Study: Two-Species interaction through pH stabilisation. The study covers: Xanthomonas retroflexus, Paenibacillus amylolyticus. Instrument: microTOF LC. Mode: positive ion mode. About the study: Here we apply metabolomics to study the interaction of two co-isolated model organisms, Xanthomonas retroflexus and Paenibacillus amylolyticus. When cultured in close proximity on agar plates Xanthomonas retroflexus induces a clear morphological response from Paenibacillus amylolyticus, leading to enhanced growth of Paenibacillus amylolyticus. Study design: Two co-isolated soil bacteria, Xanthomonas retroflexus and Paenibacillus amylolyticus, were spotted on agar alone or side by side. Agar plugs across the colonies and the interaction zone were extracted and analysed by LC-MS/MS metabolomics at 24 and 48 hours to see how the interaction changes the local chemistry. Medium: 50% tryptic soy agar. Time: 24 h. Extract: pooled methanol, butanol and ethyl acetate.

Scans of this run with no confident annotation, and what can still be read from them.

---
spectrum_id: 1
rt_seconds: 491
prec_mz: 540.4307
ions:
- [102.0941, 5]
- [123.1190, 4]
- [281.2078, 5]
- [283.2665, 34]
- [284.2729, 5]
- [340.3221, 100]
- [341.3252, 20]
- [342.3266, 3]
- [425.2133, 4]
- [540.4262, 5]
C31H58NO6+; most likely C31H57NO6 as [M+H]+. No structure assigned.
Chance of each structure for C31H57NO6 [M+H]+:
CCCCCCCCCCCCCCCC(=O)OCCN1C(C)(C)CC(OC(=O)CCC(=O)O)CC1(C)C (in silico), p=0.23
none of these, p=0.77
Annotated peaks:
m/z 123.1190 C9H15+
m/z 283.2665 C18H35O2+
m/z 340.3221 C21H42NO2+
m/z 540.4262 precursor

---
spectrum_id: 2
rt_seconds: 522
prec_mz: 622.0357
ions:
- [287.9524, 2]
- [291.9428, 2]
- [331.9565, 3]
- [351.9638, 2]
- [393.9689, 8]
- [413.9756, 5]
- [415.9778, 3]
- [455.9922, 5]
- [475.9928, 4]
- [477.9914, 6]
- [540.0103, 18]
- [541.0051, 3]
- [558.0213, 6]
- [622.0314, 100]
Likely inorganic or metal-containing ion. A better scan would help confirm this.

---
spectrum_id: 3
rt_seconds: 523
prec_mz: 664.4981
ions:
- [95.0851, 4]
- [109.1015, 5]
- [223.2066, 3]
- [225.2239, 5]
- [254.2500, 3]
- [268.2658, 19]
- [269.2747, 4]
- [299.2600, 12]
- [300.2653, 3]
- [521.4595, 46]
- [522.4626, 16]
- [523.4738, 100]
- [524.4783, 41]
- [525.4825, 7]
A weak lead: PE 30:0, C35H70NO8P, [M+H]+. A better scan would help confirm this.
Annotated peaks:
m/z 95.0851 C7H11+
m/z 109.1015 C8H13+
m/z 225.2239 C15H29O+
m/z 268.2658 C17H34NO+
m/z 299.2600 C18H35O3+
m/z 521.4595 C33H61O4+
m/z 523.4738 C33H63O4+

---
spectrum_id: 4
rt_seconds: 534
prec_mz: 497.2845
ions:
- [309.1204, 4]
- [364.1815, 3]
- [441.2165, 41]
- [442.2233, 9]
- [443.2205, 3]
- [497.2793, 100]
C28H43NaO4P+; most likely C28H43O4P as [M+Na]+. No structure assigned. This ion alone may not settle the call.
Annotated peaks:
m/z 441.2165 C24H35NaO4P+
m/z 497.2793 precursor

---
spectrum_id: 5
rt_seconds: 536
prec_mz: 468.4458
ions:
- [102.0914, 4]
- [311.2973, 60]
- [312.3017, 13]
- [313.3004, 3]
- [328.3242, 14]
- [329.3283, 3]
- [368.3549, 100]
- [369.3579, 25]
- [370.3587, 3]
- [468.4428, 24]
Tentative composition C29H58NO3+. A better scan would help confirm this.
Chance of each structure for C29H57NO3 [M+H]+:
CCCCCCCCCCCCCCCCCC(=O)OCCN1C(C)(C)CC(O)CC1(C)C, p=0.47
none of these, p=0.53
Annotated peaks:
m/z 311.2973 C20H39O2+
m/z 328.3242 C20H42NO2+
m/z 368.3549 C23H46NO2+
m/z 468.4428 precursor

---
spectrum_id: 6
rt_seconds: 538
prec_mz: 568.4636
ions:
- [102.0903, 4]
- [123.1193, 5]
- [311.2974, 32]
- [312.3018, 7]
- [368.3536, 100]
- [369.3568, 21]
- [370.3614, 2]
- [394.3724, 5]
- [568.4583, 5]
C33H62NO6+; most likely C33H61NO6 as [M+H]+. No structure assigned.
Chance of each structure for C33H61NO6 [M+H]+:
CCCCCCCCCCCCCCCCCC(=O)OCCN1C(C)(C)CC(OC(=O)CCC(=O)O)CC1(C)C (in silico), p=0.22
none of these, p=0.78
Annotated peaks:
m/z 102.0903 C5H12NO+
m/z 123.1193 C9H15+
m/z 311.2974 C20H39O2+
m/z 368.3536 C23H46NO2+
m/z 394.3724 C25H48NO2+
m/z 568.4583 precursor

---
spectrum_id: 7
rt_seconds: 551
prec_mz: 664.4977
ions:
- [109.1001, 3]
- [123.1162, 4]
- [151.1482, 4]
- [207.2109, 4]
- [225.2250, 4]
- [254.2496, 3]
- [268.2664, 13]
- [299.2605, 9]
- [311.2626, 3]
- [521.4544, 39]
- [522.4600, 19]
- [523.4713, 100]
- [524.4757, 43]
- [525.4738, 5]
Tentative composition C35H71NO8P+. A better scan would help confirm this.
Annotated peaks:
m/z 123.1162 C9H15+
m/z 207.2109 C15H27+
m/z 268.2664 C17H34NO+
m/z 299.2605 C18H35O3+
m/z 523.4713 C33H63O4+

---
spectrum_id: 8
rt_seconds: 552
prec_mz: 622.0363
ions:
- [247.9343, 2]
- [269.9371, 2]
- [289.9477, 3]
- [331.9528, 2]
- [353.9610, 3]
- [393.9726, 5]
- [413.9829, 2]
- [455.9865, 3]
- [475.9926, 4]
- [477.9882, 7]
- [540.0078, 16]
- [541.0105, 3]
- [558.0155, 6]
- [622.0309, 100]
Likely inorganic or metal-containing ion. A better scan would help confirm this.

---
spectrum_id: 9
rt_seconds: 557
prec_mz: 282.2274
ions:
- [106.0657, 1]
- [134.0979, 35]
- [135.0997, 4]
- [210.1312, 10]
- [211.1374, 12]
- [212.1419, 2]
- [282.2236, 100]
Tentative composition C17H32NS+.
Annotated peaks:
m/z 134.0979 C9H12N+
m/z 210.1312 C12H20NS+
m/z 282.2236 precursor

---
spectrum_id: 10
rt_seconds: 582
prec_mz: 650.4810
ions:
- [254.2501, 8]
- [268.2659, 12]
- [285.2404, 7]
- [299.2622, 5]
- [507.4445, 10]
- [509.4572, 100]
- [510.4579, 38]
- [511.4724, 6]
Tentative composition C34H69NO8P+. A better scan would help confirm this.
Annotated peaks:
m/z 254.2501 C16H32NO+
m/z 268.2659 C17H34NO+
m/z 507.4445 C32H59O4+
m/z 509.4572 C32H61O4+

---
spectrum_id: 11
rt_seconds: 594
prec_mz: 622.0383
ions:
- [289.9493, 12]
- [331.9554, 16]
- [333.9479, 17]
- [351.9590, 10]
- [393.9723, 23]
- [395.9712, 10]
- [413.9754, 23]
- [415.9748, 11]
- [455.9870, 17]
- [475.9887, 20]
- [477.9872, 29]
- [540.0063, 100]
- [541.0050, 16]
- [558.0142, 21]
Likely inorganic or metal-containing ion. A better scan would help confirm this.

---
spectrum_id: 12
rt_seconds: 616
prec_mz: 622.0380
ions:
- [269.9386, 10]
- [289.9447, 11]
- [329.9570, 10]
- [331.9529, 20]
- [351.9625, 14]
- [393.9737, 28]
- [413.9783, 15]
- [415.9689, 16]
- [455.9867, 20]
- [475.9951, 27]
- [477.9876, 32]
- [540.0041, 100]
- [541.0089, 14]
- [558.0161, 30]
Likely inorganic or metal-containing ion. A better scan would help confirm this.

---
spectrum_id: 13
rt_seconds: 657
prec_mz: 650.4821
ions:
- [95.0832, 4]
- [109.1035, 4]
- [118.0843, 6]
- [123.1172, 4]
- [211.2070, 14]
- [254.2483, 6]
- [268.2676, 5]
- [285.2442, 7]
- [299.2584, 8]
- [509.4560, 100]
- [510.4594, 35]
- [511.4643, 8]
Tentative composition C34H69NO8P+. A better scan would help confirm this.
Annotated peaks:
m/z 109.1035 C8H13+
m/z 211.2070 C14H27O+
m/z 254.2483 C16H32NO+
m/z 268.2676 C17H34NO+
m/z 285.2442 C17H33O3+
m/z 299.2584 C18H35O3+
m/z 509.4560 C32H61O4+

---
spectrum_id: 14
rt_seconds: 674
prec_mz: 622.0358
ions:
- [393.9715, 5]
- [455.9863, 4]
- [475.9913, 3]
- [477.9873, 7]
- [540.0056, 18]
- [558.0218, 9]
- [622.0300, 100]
Likely inorganic or metal-containing ion. A better scan would help confirm this.

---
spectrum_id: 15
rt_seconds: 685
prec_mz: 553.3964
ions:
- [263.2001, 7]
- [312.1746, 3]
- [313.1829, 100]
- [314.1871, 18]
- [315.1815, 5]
Tentative composition C30H58NaO5S+. A better scan would help confirm this.
Chance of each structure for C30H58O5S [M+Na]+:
Didodecyl 3,3'-sulphinylbispropionate, CCCCCCCCCCCCOC(=O)CC[S+]([O-])CCC(=O)OCCCCCCCCCCCC, p=0.20
none of these, p=0.80

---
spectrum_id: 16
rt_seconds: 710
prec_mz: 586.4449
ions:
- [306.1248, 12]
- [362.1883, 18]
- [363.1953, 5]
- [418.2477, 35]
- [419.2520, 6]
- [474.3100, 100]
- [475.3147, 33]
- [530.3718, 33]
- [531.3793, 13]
Tentative composition C36H61NO3P+. A better scan would help confirm this.

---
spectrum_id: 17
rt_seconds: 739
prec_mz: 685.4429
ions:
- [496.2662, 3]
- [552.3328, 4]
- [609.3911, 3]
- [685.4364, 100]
Tentative composition C42H63NaO4P+. This ion alone may not settle the call.

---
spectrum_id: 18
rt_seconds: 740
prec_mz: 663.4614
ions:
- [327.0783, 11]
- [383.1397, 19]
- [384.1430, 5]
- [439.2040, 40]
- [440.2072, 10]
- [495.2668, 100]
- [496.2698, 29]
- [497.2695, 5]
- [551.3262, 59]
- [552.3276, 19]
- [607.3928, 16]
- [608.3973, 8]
[M+H]+ of C42H63O4P, probably Tris(2,4-di-tert-butylphenyl)phosphate, CC(C)(C)c1ccc(OP(=O)(Oc2ccc(C(C)(C)C)cc2C(C)(C)C)Oc2ccc(C(C)(C)C)cc2C(C)(C)C)c(C(C)(C)C)c1.
Chance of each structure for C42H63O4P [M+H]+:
Tris(2,4-di-tert-butylphenyl)phosphate, CC(C)(C)c1ccc(OP(=O)(Oc2ccc(C(C)(C)C)cc2C(C)(C)C)Oc2ccc(C(C)(C)C)cc2C(C)(C)C)c(C(C)(C)C)c1, p=0.84
none of these, p=0.16
Annotated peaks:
m/z 327.0783 C18H16O4P+
m/z 383.1397 C22H24O4P+
m/z 439.2040 C26H32O4P+
m/z 495.2668 C30H40O4P+
m/z 551.3262 C34H48O4P+
m/z 607.3928 C38H56O4P+

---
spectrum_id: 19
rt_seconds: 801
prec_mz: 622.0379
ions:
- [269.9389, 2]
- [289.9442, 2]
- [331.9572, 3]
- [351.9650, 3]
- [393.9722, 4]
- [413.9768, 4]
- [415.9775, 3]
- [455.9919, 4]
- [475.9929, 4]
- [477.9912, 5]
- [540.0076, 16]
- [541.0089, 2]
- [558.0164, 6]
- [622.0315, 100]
Likely inorganic or metal-containing ion. A better scan would help confirm this.

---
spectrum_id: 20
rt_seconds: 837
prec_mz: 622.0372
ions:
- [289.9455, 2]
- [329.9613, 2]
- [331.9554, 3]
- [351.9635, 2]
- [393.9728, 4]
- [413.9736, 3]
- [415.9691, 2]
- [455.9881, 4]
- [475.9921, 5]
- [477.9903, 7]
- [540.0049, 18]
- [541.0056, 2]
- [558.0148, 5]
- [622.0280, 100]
Likely inorganic or metal-containing ion. A better scan would help confirm this.
